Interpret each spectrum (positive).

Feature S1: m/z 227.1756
{"peaks": [[72.937, 10], [76.890, 12], [78.111, 11], [93.123, 11], [100.112, 456, "C6H14N+ (loss of C6H9NO2)"], [105.124, 12], [145.820, 12], [149.190, 12], [199.111, 14], [209.164, 334, "C12H21N2O+ (loss of H2O)"], [219.035, 11], [227.175, 999, "precursor"]]}
What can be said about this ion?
Likely formula C12H22N2O2 ([M+H]+, ion C12H23N2O2+). Retention time: 3.9 min.
Chance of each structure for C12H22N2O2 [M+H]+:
- 24% 1,8-diazacyclotetradeca-7,14-diene-7,14-diol, OC1=NCCCCCC(O)=NCCCCC1
- 11% 1,8-diazacyclotetradecane-2,7-dione, O=C1CCCCC(=O)NCCCCCCN1
- 6% 6-(3,4,5,6-tetrahydro-2H-azepin-7-ylamino)hexanoic acid, O=C(O)CCCCCNC1=NCCCCC1
- 59% something else

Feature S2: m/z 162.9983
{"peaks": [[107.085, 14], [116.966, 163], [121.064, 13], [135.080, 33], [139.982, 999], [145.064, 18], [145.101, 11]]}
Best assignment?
Likely inorganic or metal-containing ion. Retention time: 4.0 min.

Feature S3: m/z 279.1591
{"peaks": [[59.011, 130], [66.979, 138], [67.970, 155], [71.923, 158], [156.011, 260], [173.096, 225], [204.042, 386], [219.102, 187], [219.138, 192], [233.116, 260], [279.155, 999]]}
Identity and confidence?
Tentative composition C16H23O4+. Retention time: 4.1 min.

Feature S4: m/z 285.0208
{"peaks": [[68.049, 10], [108.044, 117, "C6H6NO+ (loss of C4H4ClN3OS)"], [130.016, 24], [156.011, 999, "C6H6NO2S+ from *S(=O)(=O)c1ccc(N)cc1"], [174.022, 24], [267.138, 10], [285.020, 101, "precursor"]]}
Identity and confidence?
[M+H]+ of C10H9ClN4O2S, probably Sulfachloropyridazine, Nc1ccc(S(=O)(=O)Nc2ccc(Cl)nn2)cc1. Retention time: 4.1 min.
Chance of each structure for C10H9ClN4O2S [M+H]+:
- 89% Sulfachloropyridazine, Nc1ccc(S(=O)(=O)Nc2ccc(Cl)nn2)cc1
- 4% Sulfaclozine, Nc1ccc(S(=O)(=O)Nc2cncc(Cl)n2)cc1
- 7% something else

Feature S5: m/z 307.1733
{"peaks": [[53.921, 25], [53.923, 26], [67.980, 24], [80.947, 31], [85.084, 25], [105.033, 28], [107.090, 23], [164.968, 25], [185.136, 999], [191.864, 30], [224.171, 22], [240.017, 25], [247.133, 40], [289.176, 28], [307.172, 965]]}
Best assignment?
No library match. Candidate ion formulas, none certain: C18H27O2S+ (score 0.18, explains 37%). Retention time: 4.6 min.

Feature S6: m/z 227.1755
{"peaks": [[53.901, 12], [68.928, 11], [99.073, 12], [100.112, 427, "C6H14N+ (loss of C6H9NO2)"], [110.067, 13], [117.138, 23, "C6H17N2+ (loss of C6H6O2)"], [135.081, 13], [161.818, 12], [185.020, 13], [197.828, 11], [209.118, 14], [209.164, 332, "C12H21N2O+ (loss of H2O)"], [225.224, 13], [227.175, 999, "precursor"]]}
What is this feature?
Tentatively 1,8-diazacyclotetradecane-2,7-dione, O=C1CCCCC(=O)NCCCCCCN1 (C12H22N2O2, [M+H]+). Retention time: 5.0 min.
Chance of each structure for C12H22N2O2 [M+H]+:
- 62% 1,8-diazacyclotetradecane-2,7-dione, O=C1CCCCC(=O)NCCCCCCN1
- 38% something else

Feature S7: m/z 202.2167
{"peaks": [[106.929, 5], [142.159, 364, "C9H20N+ (loss of C3H8O)"], [146.154, 15, "C8H20NO+ (loss of C4H8)"], [184.206, 22, "C12H26N+ (loss of H2O)"], [202.216, 999, "precursor"]]}
Which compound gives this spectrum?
Likely formula C12H27NO ([M+H]+, ion C12H28NO+). Retention time: 5.0 min.

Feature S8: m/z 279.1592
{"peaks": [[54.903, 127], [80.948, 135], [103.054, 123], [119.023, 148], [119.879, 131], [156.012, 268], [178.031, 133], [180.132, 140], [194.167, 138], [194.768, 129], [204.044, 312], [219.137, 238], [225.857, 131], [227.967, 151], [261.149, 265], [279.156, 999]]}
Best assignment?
Tentative composition C16H23O4+. Retention time: 5.1 min.

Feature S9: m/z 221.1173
{"peaks": [[62.898, 29], [89.957, 24], [135.836, 34], [137.059, 28, "C8H9O2+ (loss of C5H8O)"], [147.079, 25, "C10H11O+ (loss of C3H6O2)"], [147.115, 24], [161.058, 32, "C10H9O2+ (loss of C3H8O)"], [161.096, 81, "C11H13O+ (loss of C2H4O2)"], [165.054, 281, "C9H9O3+ (loss of C4H8)"], [175.111, 66, "C12H15O+ (loss of CH2O2)"], [179.106, 260, "C11H15O2+ (loss of C2H2O)"], [193.085, 36, "C11H13O3+ (loss of C2H4)"], [193.100, 25], [193.119, 45], [203.069, 40], [203.105, 118, "C13H15O2+ (loss of H2O)"], [203.141, 24], [221.115, 999, "precursor"]]}
Best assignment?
Likely formula C13H16O3 ([M+H]+, ion C13H17O3+). Retention time: 5.1 min.

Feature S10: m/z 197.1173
{"peaks": [[68.942, 24], [73.926, 31], [88.877, 33], [107.085, 65, "C8H11+ (loss of C3H6O3)"], [128.162, 28], [133.100, 85, "C10H13+ (loss of CH2O2 + H2O)"], [135.116, 239, "C10H15+ (loss of CH2O3)"], [137.058, 47, "C8H9O2+ (loss of C3H8O)"], [137.095, 28, "C9H13O+ (loss of C2H4O2)"], [149.185, 32], [150.093, 30], [151.111, 45, "C10H15O+ (loss of CH2O2)"], [161.095, 112, "C11H13O+ (loss of 2 H2O)"], [172.846, 31], [179.085, 31], [179.106, 477, "C11H15O2+ (loss of H2O)"], [197.116, 999, "precursor"]]}
Best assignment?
[M+H]+ of C11H16O3, probably Loliolide, CC1(C)CC(O)CC2(C)OC(=O)C=C12. Class: Benzofurans. Retention time: 5.1 min.
Chance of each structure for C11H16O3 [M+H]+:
- 82% Loliolide, CC1(C)CC(O)CC2(C)OC(=O)C=C12
- 18% something else

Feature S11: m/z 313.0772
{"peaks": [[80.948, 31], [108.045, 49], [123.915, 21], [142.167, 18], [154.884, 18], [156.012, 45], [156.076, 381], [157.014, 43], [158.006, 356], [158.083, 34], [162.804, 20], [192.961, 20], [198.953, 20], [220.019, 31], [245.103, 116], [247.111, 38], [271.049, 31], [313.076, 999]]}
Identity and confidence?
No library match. No formula scored well. Fragments with one fitting formula: 156.076 C6H10N3O2+, 108.045 C6H6NO+. Retention time: 5.3 min.

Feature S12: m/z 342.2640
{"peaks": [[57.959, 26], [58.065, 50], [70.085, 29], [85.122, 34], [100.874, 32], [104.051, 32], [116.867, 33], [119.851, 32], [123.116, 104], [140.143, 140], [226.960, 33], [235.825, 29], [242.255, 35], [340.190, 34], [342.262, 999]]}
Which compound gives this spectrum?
Tentative composition C19H36NO4+. Retention time: 5.4 min.

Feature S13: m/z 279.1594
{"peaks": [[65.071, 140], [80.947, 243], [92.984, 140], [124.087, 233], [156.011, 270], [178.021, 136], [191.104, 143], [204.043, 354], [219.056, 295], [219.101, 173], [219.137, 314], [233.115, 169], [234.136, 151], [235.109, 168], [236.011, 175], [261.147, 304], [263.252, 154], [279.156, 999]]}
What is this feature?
Tentative composition C16H23O4+. Retention time: 5.4 min.

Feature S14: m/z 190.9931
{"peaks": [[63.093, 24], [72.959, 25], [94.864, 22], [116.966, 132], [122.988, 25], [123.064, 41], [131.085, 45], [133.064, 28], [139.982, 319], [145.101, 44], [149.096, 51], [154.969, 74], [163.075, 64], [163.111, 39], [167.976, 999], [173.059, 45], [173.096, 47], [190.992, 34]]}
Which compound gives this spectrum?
Likely inorganic or metal-containing ion. Retention time: 5.4 min.

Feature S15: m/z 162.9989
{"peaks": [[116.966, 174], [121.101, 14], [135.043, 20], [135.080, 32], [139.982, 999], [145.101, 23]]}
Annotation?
Likely inorganic or metal-containing ion. Retention time: 5.6 min.

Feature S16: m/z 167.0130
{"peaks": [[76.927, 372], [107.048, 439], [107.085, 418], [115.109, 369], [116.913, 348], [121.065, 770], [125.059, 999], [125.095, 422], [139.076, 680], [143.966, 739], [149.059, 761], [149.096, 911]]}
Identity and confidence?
Likely inorganic or metal-containing ion. A better scan would help confirm this. Retention time: 6.3 min.

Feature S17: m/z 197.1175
{"peaks": [[61.900, 32], [82.030, 37], [101.025, 31], [107.085, 70, "C8H11+ (loss of C3H6O3)"], [109.064, 32, "C7H9O+ (loss of C4H8O2)"], [133.101, 40, "C10H13+ (loss of CH2O2 + H2O)"], [135.035, 31], [135.117, 260, "C10H15+ (loss of CH2O3)"], [142.963, 33], [151.076, 36, "C9H11O2+ (loss of C2H6O)"], [151.112, 55, "C10H15O+ (loss of CH2O2)"], [152.807, 32], [153.973, 35], [161.095, 123, "C11H13O+ (loss of 2 H2O)"], [161.810, 35], [179.106, 572, "C11H15O2+ (loss of H2O)"], [181.902, 37], [197.117, 999, "precursor"]]}
What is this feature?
[M+H]+ of C11H16O3; a weak lead is Loliolide, CC1(C)CC(O)CC2(C)OC(=O)C=C12 or something close to it. Retention time: 6.4 min.
Chance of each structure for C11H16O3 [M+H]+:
- 29% Loliolide, CC1(C)CC(O)CC2(C)OC(=O)C=C12
- 5% 1-hydroxy-8-methyl-4-oxatricyclo[4.3.1.13,8]undecan-5-one, CC12CC3CC(O)(CC(C1)C(=O)O3)C2
- 3% 4-hydroxy-4,8,8-trimethyl-9-oxabicyclo[4.2.1]non-1-en-3-one, CC1(C)CC2CC(C)(O)C(=O)C=C1O2
- 63% something else

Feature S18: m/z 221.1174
{"peaks": [[55.968, 29], [72.985, 29], [73.028, 32, "C3H5O2+ (loss of C10H12O)"], [77.067, 28], [79.897, 29], [107.876, 28], [125.876, 28], [136.135, 28], [137.058, 51, "C8H9O2+ (loss of C5H8O)"], [161.096, 114, "C11H13O+ (loss of C2H4O2)"], [161.131, 30], [165.054, 310, "C9H9O3+ (loss of C4H8)"], [175.110, 86, "C12H15O+ (loss of CH2O2)"], [179.107, 276, "C11H15O2+ (loss of C2H2O)"], [193.122, 31, "C12H17O2+ (loss of CO)"], [203.106, 149, "C13H15O2+ (loss of H2O)"], [214.900, 31], [221.115, 999, "precursor"]]}
What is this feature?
Likely formula C13H16O3 ([M+H]+, ion C13H17O3+). Retention time: 6.5 min.
Chance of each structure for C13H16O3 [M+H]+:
- 15% CC(=O)C=CC12OC1(C)C=CC(=O)C2(C)C
- 5% 7-tert-butyl-1-oxaspiro[4.5]deca-6,9-diene-2,8-dione, CC(C)(C)C1=CC2(C=CC1=O)CCC(=O)O2
- 80% something else

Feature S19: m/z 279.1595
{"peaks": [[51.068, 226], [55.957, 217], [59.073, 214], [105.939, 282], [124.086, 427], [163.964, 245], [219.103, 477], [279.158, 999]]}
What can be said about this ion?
Tentative composition C16H23O4+. A better scan would help confirm this. Retention time: 6.9 min.

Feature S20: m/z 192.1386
{"peaks": [[65.051, 21], [88.115, 22], [104.996, 22], [111.102, 23], [113.026, 26], [119.049, 227, "C8H7O+ (loss of C4H11N)"], [164.070, 53], [164.107, 42, "C10H14NO+ (loss of C2H4)"], [168.977, 69], [192.137, 999, "precursor"]]}
Best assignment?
Tentatively DEET, CCN(CC)C(=O)c1cccc(C)c1 (C12H17NO, [M+H]+). Retention time: 6.9 min.
Chance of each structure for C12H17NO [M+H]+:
- 55% DEET, CCN(CC)C(=O)c1cccc(C)c1
- 3% N,N-diethyl-4-methylbenzamide, CCN(CC)C(=O)c1ccc(C)cc1
- 42% something else

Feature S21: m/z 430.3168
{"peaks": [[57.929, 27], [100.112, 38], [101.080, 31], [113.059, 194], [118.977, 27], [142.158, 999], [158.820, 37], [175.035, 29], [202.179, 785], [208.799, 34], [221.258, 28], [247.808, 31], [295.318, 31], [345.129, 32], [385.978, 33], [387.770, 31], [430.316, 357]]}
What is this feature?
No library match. Candidate ion formulas, none certain: C23H44NO6+ (score 0.49, explains 54%). Fragments with one fitting formula: 142.158 C9H20N+, 113.059 C6H9O2+. Retention time: 6.9 min.

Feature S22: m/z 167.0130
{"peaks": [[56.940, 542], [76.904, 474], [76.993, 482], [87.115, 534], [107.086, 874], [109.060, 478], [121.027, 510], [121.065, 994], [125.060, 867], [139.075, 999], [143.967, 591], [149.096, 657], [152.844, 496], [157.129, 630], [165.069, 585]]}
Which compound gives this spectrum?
Likely inorganic or metal-containing ion. A better scan would help confirm this. Retention time: 6.9 min.

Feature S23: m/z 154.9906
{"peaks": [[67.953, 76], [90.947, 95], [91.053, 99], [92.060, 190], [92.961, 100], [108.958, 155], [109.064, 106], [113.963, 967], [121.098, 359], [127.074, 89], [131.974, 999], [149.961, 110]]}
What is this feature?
Reads as iron adduct ion (FeC4H7N2O+). Retention time: 7.1 min.

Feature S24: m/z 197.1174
{"peaks": [[77.995, 30], [87.925, 30], [135.116, 236, "C10H15+ (loss of CH2O3)"], [137.059, 40, "C8H9O2+ (loss of C3H8O)"], [151.074, 31, "C9H11O2+ (loss of C2H6O)"], [161.096, 87, "C11H13O+ (loss of 2 H2O)"], [165.932, 31], [175.163, 36], [179.070, 40], [179.106, 567, "C11H15O2+ (loss of H2O)"], [182.837, 31], [197.117, 999, "precursor"]]}
What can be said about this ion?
[M+H]+ of C11H16O3; probably Loliolide, CC1(C)CC(O)CC2(C)OC(=O)C=C12 or a near isomer. Class: Benzofurans. Retention time: 7.1 min.
Chance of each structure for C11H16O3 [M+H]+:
- 41% Loliolide, CC1(C)CC(O)CC2(C)OC(=O)C=C12
- 59% something else

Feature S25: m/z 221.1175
{"peaks": [[57.985, 32], [107.131, 33], [115.882, 32], [119.878, 33], [133.064, 31, "C9H9O+ (loss of C4H8O2)"], [133.101, 71, "C10H13+ (loss of C3H4O3)"], [147.081, 49, "C10H11O+ (loss of C3H6O2)"], [161.096, 65, "C11H13O+ (loss of C2H4O2)"], [165.054, 294, "C9H9O3+ (loss of C4H8)"], [175.112, 52], [175.160, 35], [179.106, 262, "C11H15O2+ (loss of C2H2O)"], [187.110, 39], [203.069, 37], [203.107, 112], [221.115, 999, "precursor"]]}
Annotation?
Tentative composition C13H17O3+. Possibly formed in the source. Retention time: 7.6 min.

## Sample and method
Acquired on: LTQ Orbitrap Elite
Sample metadata: run type: blank
Title: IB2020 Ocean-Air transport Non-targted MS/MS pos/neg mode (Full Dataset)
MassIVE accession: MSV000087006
